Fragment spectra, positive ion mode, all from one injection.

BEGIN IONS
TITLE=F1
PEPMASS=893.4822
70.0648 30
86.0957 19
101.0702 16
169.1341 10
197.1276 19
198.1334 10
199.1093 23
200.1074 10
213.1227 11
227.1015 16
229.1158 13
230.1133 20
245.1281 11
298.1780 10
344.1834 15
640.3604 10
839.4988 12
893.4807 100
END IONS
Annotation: Low-mass fragments fit 169.1341 C9H17N2O+, 101.0702 C4H9N2O+, 70.0648 C4H8N+. Often a marker: 70.0648 (proline immonium); isomers are possible. Retention time: 10.7 min.

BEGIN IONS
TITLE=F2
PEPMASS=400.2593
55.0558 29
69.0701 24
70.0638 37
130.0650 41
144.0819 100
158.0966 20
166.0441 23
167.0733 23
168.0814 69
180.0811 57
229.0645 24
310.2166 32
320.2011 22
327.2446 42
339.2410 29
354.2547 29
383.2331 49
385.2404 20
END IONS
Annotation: Ion formula probably C23H34N3O3+. Estimated probability 0.59. Retention time: 10.7 min.
Peaks:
  69.0701 C5H9+
  130.0650 C9H8N+
  158.0966 C11H12N+
  167.0733 C12H9N+•
  168.0814 C12H10N+
  180.0811 C13H10N+
  310.2166 C21H28NO+
  320.2011 C22H26NO+
  327.2446 C21H31N2O+
  354.2547 C22H32N3O+
  383.2331 C23H31N2O3+

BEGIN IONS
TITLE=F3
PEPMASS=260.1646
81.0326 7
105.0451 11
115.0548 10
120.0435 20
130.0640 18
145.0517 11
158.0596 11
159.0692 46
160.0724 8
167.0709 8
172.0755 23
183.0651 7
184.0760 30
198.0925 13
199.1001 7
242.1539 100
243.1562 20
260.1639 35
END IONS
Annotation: Losses from the precursor: H2O to 242.1539. Low-mass fragments fit 115.0548 C9H7+. Retention time: 10.8 min.

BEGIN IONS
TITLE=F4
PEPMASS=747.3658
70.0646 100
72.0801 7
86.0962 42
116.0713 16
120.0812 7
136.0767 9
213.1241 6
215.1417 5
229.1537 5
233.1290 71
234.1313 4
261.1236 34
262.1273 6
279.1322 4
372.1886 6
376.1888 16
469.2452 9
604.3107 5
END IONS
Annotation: Low-mass fragments fit 120.0812 C8H10N+, 116.0713 C5H10NO2+, 86.0962 C5H12N+, 72.0801 C4H10N+, 70.0646 C4H8N+. Often a marker: 86.0962 (leucine or isoleucine immonium), 70.0646 (proline immonium); isomers are possible. Retention time: 10.8 min.

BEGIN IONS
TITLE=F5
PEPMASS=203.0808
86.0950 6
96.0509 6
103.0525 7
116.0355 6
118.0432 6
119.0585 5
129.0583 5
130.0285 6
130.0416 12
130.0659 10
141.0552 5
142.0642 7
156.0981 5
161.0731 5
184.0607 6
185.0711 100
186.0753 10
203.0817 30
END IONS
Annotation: [M+H]+ of C11H10N2O2, probably Vasicinone, O=c1c2ccccc2nc2n1CCC2O. Class: Diazanaphthalenes. A better scan would help confirm this. Estimated probability 0.81. Retention time: 10.8 min.
Structure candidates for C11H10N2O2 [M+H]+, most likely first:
  Vasicinone, O=c1c2ccccc2nc2n1CCC2O, p=0.81
  something else, p=0.19
Peaks:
  130.0416 C9H6O+•
  130.0659 C9H8N+
  185.0711 C11H9N2O+
  203.0817 C11H11N2O2+ precursor

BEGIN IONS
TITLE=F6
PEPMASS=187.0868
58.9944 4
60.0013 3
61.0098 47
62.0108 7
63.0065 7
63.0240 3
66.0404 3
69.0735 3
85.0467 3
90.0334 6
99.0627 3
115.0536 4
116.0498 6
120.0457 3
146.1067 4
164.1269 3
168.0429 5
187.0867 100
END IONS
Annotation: Ion formula probably C11H11N2O+. A better scan would help confirm this. Retention time: 10.8 min.

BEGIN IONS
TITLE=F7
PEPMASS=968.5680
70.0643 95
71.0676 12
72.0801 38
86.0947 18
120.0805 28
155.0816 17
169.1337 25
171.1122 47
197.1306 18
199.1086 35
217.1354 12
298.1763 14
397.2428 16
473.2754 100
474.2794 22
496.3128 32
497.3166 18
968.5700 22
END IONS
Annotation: Low-mass fragments fit 155.0816 C7H11N2O2+, 120.0805 C8H10N+, 72.0801 C4H10N+. Often a marker: 120.0805 (phenylalanine immonium); isomers are possible. Retention time: 10.8 min.

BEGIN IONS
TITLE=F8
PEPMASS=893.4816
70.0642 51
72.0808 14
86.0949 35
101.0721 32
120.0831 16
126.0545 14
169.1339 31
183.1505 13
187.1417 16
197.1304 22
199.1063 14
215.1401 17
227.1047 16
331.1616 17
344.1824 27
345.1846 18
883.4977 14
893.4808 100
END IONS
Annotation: Low-mass fragments fit 169.1339 C9H17N2O+, 72.0808 C4H10N+. Retention time: 10.8 min.

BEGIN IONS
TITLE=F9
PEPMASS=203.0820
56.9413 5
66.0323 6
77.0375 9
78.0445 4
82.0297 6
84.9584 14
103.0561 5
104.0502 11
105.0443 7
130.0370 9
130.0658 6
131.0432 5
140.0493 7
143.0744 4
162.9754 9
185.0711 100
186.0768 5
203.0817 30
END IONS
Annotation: [M+H]+ of C11H10N2O2; best candidate, uncertain: Vasicinone, O=c1c2ccccc2nc2n1CCC2O. A better scan would help confirm this. Estimated probability 0.54. Retention time: 10.8 min.
Structure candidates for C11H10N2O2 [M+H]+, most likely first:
  Vasicinone, O=c1c2ccccc2nc2n1CCC2O, p=0.54
  something else, p=0.46
Peaks:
  82.0297 C4H4NO+
  104.0502 C7H6N+
  105.0443 C6H5N2+
  130.0658 C9H8N+
  140.0493 C10H6N+
  185.0711 C11H9N2O+
  203.0817 C11H11N2O2+ precursor

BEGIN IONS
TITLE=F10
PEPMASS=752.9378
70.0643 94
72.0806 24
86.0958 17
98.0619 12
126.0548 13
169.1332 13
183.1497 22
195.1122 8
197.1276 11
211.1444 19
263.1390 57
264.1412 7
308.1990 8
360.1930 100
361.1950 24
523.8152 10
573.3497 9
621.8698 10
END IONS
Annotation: Low-mass fragments fit 86.0958 C5H12N+, 72.0806 C4H10N+. Often a marker: 86.0958 (leucine or isoleucine immonium); isomers are possible. Retention time: 10.8 min.

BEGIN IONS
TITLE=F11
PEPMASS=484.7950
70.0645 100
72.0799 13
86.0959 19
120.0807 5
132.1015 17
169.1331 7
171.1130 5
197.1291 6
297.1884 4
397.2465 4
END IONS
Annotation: Low-mass fragments fit 171.1130 C8H15N2O2+, 120.0807 C8H10N+, 86.0959 C5H12N+, 70.0645 C4H8N+. Often a marker: 86.0959 (leucine or isoleucine immonium), 70.0645 (proline immonium); isomers are possible. Retention time: 10.7 min.

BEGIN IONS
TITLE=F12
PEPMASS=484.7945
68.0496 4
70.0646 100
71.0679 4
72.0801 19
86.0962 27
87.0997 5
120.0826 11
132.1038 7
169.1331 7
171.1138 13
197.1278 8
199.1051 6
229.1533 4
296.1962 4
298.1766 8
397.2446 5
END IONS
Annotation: Low-mass fragments fit 86.0962 C5H12N+, 72.0801 C4H10N+, 70.0646 C4H8N+. Often a marker: 86.0962 (leucine or isoleucine immonium), 70.0646 (proline immonium); isomers are possible. Retention time: 10.8 min.

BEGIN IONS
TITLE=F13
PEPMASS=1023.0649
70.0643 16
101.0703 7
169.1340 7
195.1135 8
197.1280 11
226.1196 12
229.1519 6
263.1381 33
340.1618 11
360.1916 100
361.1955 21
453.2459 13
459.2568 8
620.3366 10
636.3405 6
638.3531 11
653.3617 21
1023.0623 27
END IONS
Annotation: Low-mass fragments fit 169.1340 C9H17N2O+, 101.0703 C4H9N2O+. Retention time: 10.7 min.

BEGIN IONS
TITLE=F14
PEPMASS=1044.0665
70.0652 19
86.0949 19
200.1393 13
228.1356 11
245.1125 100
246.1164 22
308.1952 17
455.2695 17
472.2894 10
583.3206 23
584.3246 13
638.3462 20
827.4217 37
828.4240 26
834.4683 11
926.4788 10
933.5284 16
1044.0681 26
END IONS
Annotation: Low-mass fragments fit 70.0652 C4H8N+. Often a marker: 70.0652 (proline immonium); isomers are possible. Retention time: 10.8 min.

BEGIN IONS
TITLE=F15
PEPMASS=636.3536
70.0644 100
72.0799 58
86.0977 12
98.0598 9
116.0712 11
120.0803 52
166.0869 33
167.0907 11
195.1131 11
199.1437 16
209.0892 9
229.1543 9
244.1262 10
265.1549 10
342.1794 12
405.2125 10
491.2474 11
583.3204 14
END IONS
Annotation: Low-mass fragments fit 166.0869 C9H12NO2+, 120.0803 C8H10N+, 116.0712 C5H10NO2+, 70.0644 C4H8N+. Often a marker: 120.0803 (phenylalanine immonium), 70.0644 (proline immonium); isomers are possible. Retention time: 10.8 min.

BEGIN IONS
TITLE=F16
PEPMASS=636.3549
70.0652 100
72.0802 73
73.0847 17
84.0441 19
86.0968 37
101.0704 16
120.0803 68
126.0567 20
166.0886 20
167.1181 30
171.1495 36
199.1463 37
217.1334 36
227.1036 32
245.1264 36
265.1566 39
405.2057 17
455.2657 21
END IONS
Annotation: Low-mass fragments fit 171.1495 C9H19N2O+, 167.1181 C9H15N2O+, 120.0803 C8H10N+, 101.0704 C4H9N2O+, 86.0968 C5H12N+, 84.0441 C4H6NO+, 72.0802 C4H10N+, 70.0652 C4H8N+. Often a marker: 120.0803 (phenylalanine immonium), 86.0968 (leucine or isoleucine immonium), 84.0441 (glutamate or glutamine fragment); isomers are possible. Retention time: 10.8 min.

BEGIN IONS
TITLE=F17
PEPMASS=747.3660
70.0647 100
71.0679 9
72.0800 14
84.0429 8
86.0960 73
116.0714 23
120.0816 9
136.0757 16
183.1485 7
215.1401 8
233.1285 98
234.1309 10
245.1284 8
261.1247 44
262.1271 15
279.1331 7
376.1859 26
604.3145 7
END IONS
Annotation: Low-mass fragments fit 120.0816 C8H10N+, 116.0714 C5H10NO2+, 86.0960 C5H12N+, 72.0800 C4H10N+, 70.0647 C4H8N+. Often a marker: 86.0960 (leucine or isoleucine immonium), 70.0647 (proline immonium); isomers are possible. Retention time: 10.8 min.

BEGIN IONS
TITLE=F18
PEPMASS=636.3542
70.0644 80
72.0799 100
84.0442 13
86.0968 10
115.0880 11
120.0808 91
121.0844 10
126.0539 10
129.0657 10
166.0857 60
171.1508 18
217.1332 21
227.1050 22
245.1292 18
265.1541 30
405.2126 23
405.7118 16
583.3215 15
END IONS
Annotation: Low-mass fragments fit 129.0657 C5H9N2O2+, 120.0808 C8H10N+, 86.0968 C5H12N+, 84.0442 C4H6NO+, 70.0644 C4H8N+. Often a marker: 120.0808 (phenylalanine immonium), 70.0644 (proline immonium); isomers are possible. Retention time: 10.8 min.

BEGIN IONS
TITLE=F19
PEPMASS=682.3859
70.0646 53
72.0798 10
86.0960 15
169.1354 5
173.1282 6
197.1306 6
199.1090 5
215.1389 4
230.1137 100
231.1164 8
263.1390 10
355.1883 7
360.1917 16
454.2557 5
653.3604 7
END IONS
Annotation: Low-mass fragments fit 86.0960 C5H12N+, 70.0646 C4H8N+. Often a marker: 70.0646 (proline immonium); isomers are possible. Retention time: 10.8 min.

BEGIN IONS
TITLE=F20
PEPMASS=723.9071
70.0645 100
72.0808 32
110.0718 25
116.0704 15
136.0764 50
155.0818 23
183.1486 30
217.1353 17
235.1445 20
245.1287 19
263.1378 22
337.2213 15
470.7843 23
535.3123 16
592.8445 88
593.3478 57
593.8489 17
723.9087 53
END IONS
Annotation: Low-mass fragments fit 155.0818 C7H11N2O2+, 136.0764 C8H10NO+, 116.0704 C5H10NO2+, 72.0808 C4H10N+, 70.0645 C4H8N+. Often a marker: 136.0764 (tyrosine immonium), 70.0645 (proline immonium); isomers are possible. Retention time: 10.7 min.

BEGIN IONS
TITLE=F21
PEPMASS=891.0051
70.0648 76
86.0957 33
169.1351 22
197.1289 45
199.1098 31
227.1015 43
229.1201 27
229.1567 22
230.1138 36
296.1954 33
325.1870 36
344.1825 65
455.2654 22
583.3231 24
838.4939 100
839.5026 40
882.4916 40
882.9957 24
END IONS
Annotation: Low-mass fragments fit 70.0648 C4H8N+. Often a marker: 70.0648 (proline immonium); isomers are possible. Retention time: 10.7 min.

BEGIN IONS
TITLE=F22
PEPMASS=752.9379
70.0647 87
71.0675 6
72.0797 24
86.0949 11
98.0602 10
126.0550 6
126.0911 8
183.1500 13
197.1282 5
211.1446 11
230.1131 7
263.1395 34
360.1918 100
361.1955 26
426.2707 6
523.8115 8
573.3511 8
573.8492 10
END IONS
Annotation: Low-mass fragments fit 126.0550 C6H8NO2+, 98.0602 C5H8NO+, 70.0647 C4H8N+. Often a marker: 70.0647 (proline immonium); isomers are possible. Retention time: 10.8 min.

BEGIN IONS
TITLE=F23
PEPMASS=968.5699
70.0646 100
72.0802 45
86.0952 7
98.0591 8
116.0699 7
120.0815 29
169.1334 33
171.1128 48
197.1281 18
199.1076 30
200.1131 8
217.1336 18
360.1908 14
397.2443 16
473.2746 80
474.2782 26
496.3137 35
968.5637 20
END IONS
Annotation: Low-mass fragments fit 120.0815 C8H10N+, 116.0699 C5H10NO2+, 72.0802 C4H10N+, 70.0646 C4H8N+. Often a marker: 120.0815 (phenylalanine immonium), 70.0646 (proline immonium); isomers are possible. Retention time: 10.8 min.

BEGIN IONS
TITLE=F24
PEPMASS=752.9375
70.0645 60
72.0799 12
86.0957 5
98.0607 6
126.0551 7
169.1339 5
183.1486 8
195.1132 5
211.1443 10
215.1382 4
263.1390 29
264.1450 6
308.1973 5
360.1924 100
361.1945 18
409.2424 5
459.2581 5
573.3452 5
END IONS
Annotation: Low-mass fragments fit 126.0551 C6H8NO2+, 98.0607 C5H8NO+, 86.0957 C5H12N+, 70.0645 C4H8N+. Often a marker: 70.0645 (proline immonium); isomers are possible. Retention time: 10.8 min.

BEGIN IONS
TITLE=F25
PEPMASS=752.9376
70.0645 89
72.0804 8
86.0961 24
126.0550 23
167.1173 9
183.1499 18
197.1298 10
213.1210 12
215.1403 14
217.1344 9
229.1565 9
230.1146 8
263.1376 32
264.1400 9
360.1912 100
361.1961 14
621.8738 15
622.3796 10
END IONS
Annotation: Low-mass fragments fit 126.0550 C6H8NO2+, 86.0961 C5H12N+, 72.0804 C4H10N+, 70.0645 C4H8N+. Often a marker: 86.0961 (leucine or isoleucine immonium), 70.0645 (proline immonium); isomers are possible. Retention time: 10.7 min.

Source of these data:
Organism: Pseudomonas aeruginosa
Acquired on: timsTOF Pro
Study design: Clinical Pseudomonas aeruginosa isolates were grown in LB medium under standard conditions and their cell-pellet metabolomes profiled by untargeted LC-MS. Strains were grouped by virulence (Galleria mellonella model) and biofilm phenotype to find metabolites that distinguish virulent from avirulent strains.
Material: bacterial cell pellet
Time: grown to OD600 about 2
Extract: methanol
Strain: isolate CH2860
Method: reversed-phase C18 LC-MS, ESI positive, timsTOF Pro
Medium: LB medium
Data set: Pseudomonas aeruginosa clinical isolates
